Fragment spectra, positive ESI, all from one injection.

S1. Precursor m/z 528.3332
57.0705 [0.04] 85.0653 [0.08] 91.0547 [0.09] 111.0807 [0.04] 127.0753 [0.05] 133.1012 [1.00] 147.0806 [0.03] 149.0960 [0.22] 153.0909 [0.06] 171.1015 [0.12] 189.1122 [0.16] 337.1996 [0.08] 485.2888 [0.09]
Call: Ion formula probably C31H46NO6+. Collision energy 30.
Peak assignments: 85.0653 C5H9O+ | 91.0547 C7H7+ | 111.0807 C7H11O+ | 127.0753 C7H11O2+ | 133.1012 C10H13+ | 149.0960 C10H13O+ | 153.0909 C9H13O2+ | 171.1015 C9H15O3+ | 189.1122 C9H17O4+

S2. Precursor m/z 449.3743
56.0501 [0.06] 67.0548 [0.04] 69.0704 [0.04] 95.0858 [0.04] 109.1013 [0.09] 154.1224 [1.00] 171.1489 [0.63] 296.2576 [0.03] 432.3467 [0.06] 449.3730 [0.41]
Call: Ion formula probably C27H49N2O3+. Collision energy 30.
Peak assignments: 56.0501 C3H6N+ | 67.0548 C5H7+ | 109.1013 C8H13+ | 154.1224 C9H16NO+ | 171.1489 C9H19N2O+ | 449.3730 C27H49N2O3+ (precursor)

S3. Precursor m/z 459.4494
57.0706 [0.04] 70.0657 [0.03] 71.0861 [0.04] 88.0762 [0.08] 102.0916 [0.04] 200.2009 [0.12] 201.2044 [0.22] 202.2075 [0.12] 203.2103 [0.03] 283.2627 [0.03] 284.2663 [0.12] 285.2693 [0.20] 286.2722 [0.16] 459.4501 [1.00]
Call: Fragments with one fitting formula: 102.0916 C5H12NO+, 88.0762 C4H10NO+, 71.0861 C5H11+, 70.0657 C4H8N+, 57.0706 C4H9+. No formula scored well. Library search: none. Collision energy 30.

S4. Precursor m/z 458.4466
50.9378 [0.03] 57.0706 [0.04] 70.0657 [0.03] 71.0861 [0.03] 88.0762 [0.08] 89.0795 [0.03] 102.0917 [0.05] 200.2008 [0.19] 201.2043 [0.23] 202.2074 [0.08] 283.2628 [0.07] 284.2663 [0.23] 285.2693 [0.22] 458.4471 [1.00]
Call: Fragments with one fitting formula: 102.0917 C5H12NO+, 88.0762 C4H10NO+, 71.0861 C5H11+, 70.0657 C4H8N+, 57.0706 C4H9+. No formula scored well. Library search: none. Collision energy 30.

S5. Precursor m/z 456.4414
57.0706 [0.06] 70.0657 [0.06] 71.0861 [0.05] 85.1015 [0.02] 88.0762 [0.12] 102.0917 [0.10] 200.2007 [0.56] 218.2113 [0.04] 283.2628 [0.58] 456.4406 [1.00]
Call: Ion formula probably C28H58NO3+. Collision energy 30.
Peak assignments: 57.0706 C4H9+ | 71.0861 C5H11+ | 200.2007 C12H26NO+ | 218.2113 C12H28NO2+ | 456.4406 C28H58NO3+ (precursor)

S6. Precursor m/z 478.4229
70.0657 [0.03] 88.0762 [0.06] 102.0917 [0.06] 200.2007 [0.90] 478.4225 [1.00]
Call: Ion formula probably C28H57NNaO3+. Another ion of the same compound would help confirm this. Collision energy 30.
Peak assignments: 88.0762 C4H10NO+ | 102.0917 C5H12NO+ | 200.2007 C12H26NO+ | 478.4225 C28H57NNaO3+ (precursor)

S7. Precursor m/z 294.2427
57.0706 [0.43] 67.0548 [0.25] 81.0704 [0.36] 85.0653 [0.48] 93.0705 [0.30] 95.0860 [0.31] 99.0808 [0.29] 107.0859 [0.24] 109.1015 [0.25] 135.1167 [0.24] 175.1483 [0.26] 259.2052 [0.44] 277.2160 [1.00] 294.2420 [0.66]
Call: Composition C18H32NO2+; not identified further. Collision energy 30.
Peak assignments: 57.0706 C4H9+ | 67.0548 C5H7+ | 81.0704 C6H9+ | 85.0653 C5H9O+ | 93.0705 C7H9+ | 95.0860 C7H11+ | 99.0808 C6H11O+ | 107.0859 C8H11+ | 109.1015 C8H13+ | 135.1167 C10H15+ | 175.1483 C13H19+ | 294.2420 C18H32NO2+ (precursor)

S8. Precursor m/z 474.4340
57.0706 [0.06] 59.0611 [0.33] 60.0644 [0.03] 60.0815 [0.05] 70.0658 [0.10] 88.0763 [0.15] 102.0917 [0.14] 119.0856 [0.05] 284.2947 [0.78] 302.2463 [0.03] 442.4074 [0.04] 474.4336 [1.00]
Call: Fragments with one fitting formula: 119.0856 C9H11+, 102.0917 C5H12NO+, 88.0763 C4H10NO+, 70.0658 C4H8N+, 60.0815 C3H10N+, 59.0611 C2H7N2+, 57.0706 C4H9+. No formula scored well. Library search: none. Collision energy 30.
